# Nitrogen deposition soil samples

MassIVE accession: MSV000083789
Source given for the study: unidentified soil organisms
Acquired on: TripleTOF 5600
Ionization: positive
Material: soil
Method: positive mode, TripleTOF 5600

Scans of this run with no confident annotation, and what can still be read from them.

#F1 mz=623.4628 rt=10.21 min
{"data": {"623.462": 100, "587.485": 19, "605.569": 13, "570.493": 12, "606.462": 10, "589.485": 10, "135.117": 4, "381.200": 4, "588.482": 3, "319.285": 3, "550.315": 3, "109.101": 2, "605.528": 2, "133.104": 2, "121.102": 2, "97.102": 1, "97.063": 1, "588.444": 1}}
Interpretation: Mass differences fit HCl to 587.485. Low-mass fragments fit 135.117 C10H15+, 121.102 C9H13+, 97.102 C7H13+.

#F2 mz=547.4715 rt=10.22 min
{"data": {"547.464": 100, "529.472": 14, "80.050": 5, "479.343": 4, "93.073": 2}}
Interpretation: Ion formula probably C33H64NaO4+. Another ion of the same compound would help confirm this.

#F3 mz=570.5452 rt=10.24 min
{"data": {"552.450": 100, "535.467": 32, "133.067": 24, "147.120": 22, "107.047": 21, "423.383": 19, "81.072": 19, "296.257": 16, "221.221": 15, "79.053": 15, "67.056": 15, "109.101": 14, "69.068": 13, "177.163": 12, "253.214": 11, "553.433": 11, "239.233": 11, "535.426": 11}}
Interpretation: Low-mass fragments fit 109.101 C8H13+.

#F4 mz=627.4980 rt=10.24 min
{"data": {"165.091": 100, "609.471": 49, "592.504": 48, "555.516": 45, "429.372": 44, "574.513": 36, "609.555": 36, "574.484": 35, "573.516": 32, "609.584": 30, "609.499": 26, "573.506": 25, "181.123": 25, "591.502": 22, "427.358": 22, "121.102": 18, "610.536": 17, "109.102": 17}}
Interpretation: Composition C40H67O5+; not identified further. Another ion of the same compound would help confirm this.

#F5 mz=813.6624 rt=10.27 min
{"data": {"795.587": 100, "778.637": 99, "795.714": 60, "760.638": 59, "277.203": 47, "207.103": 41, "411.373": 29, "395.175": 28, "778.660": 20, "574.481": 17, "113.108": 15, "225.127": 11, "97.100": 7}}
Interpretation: Low-mass fragments fit 113.108 C6H13N2+, 97.100 C7H13+.

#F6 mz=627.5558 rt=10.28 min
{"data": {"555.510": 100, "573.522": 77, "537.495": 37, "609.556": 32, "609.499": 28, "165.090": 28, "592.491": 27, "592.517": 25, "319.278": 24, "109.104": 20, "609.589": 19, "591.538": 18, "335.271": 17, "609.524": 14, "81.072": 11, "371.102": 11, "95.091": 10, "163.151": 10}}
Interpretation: Ion formula probably C38H75O6+.

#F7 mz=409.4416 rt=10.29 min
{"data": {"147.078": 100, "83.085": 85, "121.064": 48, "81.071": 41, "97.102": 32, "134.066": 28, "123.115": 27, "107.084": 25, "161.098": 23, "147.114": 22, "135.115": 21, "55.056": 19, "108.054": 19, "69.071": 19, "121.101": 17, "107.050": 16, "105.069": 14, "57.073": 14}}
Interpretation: Low-mass fragments fit 121.101 C9H13+, 97.102 C7H13+, 83.085 C6H11+, 81.071 C6H9+, 69.071 C5H9+.

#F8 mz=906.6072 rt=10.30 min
{"data": {"311.260": [100, "C19H35O3+"], "906.605": [99, "C47H89NO13P+ (precursor)"], "547.466": 44, "547.490": 30, "565.471": 21, "871.645": 18, "565.501": [11, "C32H70O5P+"], "811.574": [4, "C42H84O12P+ (C5H5NO lost)"], "789.479": 4, "341.016": 3}}
Interpretation: Probably PI 38:3, C47H85O13P, as [M+NH4]+. This scan alone may not settle the call. Confidence 0.70.
